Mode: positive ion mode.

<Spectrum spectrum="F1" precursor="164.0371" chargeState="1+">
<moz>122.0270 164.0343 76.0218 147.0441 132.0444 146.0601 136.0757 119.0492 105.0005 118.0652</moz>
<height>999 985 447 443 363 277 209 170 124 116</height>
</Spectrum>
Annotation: Tentatively N-acetyl-l-cysteine, CC(=O)NC(CS)C(=O)O or a related isomer (C5H9NO3S, [M+H]+). RT = 62 s

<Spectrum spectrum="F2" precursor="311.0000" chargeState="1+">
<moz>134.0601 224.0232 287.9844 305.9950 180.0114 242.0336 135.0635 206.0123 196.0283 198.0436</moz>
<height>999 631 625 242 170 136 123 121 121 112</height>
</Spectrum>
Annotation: Probably not a sample metabolite as such: calcium adduct ion, CaC10H11N2O5S+. Estimated probability 0.53. RT = 63 s

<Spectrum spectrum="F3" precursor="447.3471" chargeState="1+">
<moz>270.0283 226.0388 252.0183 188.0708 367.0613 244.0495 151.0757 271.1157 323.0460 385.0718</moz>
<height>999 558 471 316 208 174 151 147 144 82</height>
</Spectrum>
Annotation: Ion formula probably C28H47O4+. A better scan would help confirm this. Some main peaks are unassigned, so the spectrum may be mixed. RT = 65 s

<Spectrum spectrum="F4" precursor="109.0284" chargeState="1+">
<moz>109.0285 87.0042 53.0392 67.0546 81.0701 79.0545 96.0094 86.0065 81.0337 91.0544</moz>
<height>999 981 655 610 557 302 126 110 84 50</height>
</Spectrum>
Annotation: Ion formula C6H5O2+; adduct and structure open. Some main peaks are unassigned, so the spectrum may be mixed. RT = 65 s

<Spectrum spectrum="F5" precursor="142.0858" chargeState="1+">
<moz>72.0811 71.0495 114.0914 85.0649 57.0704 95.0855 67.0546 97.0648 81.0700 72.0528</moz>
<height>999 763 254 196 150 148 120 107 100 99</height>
<annotation>"C4H10N+ loss of C3H2O2" "C4H7O+ loss of C3H5NO" "C6H12NO+ loss of CO" "C5H9O+ loss of C2H3NO" "C4H9+ loss of C3H3NO2" "" "C5H7+ loss of C2H5NO2" "C6H9O+ loss of CH3NO" "C6H9+ loss of CH3NO2" ""</annotation>
</Spectrum>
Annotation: Ion C7H12NO2+, likely [M+H]+ of C7H11NO2; structure open. Estimated probability 0.72. RT = 66 s

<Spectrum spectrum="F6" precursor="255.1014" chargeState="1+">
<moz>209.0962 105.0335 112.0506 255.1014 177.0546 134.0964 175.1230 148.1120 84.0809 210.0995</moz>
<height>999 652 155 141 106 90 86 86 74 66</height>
<annotation>"C15H13O+ loss of CH2O2" "C7H5O+ benzoyl" "" "C16H15O3+ (precursor)" "C10H9O3+ from *C(=O)c1cccc(C(C)C(=O)O)c1" "" "" "" "" ""</annotation>
</Spectrum>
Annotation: [M+H]+ of C16H14O3, probably Ketoprofen, CC(C(=O)O)c1cccc(C(=O)c2ccccc2)c1. Likely class: Benzene and substituted derivatives. Estimated probability 0.71. RT = 68 s.
Chance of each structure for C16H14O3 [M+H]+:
0.71 Ketoprofen, CC(C(=O)O)c1cccc(C(=O)c2ccccc2)c1
0.03 2-(3-benzoyl-2-methylphenyl)acetic acid, Cc1c(CC(=O)O)cccc1C(=O)c1ccccc1
0.26 something else

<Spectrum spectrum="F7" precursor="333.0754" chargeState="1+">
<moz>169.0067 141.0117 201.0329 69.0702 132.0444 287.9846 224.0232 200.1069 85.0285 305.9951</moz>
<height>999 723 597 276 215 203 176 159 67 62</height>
<annotation>"C6H5N2O2S+ loss of C6H12O5" "C5H5N2OS+ loss of C7H12O6" "C7H9N2O3S+ from *n1cc(CC(=O)OC)c(=O)[nH]c1=S" "C5H9+" "C8H6NO+" "" "C6H10NO6S+ loss of C6H7NO" "" "C4H5O2+" ""</annotation>
</Spectrum>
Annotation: [M+H]+ of C12H16N2O7S, probably COC(=O)Cc1cn(C2OC(CO)C(O)C2O)c(=S)[nH]c1=O. Likely class: Pyrimidine nucleosides. Estimated probability 0.71. RT = 68 s.
Chance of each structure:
0.71 COC(=O)Cc1cn(C2OC(CO)C(O)C2O)c(=S)[nH]c1=O as [M+H]+
0.04 COC(=O)CSc1[nH]c(=O)cc[n+]1C1OC(CO)C(O)C1O as [M+H]+
0.25 something else

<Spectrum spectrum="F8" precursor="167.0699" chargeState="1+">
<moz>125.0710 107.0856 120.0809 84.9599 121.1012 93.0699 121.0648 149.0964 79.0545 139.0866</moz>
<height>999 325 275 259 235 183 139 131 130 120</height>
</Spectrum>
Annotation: Neutral losses: CH2O2 to 121.0648, C2H2O3 to 93.0699. Low-mass fragments fit 107.0856 C8H11+, 93.0699 C7H9+, 79.0545 C6H7+. RT = 68 s

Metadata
Source: Homo sapiens
Acquired on: Q Exactive
Method: C18 positive ESI, Q Exactive
Clinical group: healthy
Extract: methanol
Material: urine
Dataset: Amerindians UrbanizationGradient
Tags: feces, urine, skin, urban
Accession: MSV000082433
